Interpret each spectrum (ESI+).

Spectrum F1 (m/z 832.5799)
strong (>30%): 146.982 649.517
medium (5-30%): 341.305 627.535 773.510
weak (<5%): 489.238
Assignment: A weak lead: PC 38:4, C46H84NO8P, [M+Na]+. Estimated probability 0.50. Eluted at 1234 s.
Peaks: 146.982 = C2H5NaO4P+ | 341.305 = C21H41O3+ | 489.238 = C25H39NaO6P+ | 627.535 = C41H71O4+ | 773.510 = C43H75NaO8P+ (C3H9N lost)

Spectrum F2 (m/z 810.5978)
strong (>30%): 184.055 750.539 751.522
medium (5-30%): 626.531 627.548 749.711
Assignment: Best ion formula, uncertain: C46H85NO8P+. Eluted at 1246 s.

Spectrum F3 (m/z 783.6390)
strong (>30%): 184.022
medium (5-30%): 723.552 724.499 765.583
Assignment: Best ion formula, uncertain: C45H88N2O6P+. This scan alone may not settle the call. Much of the strong signal is not assigned to this ion. Eluted at 1255 s.

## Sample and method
Mass spectrometer: LTQ Velos ETD
Study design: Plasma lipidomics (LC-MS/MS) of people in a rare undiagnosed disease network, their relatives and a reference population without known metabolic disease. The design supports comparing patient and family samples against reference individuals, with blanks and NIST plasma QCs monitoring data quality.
Run type: pooled QC
Method: LC-MS/MS lipidomics positive mode
Study: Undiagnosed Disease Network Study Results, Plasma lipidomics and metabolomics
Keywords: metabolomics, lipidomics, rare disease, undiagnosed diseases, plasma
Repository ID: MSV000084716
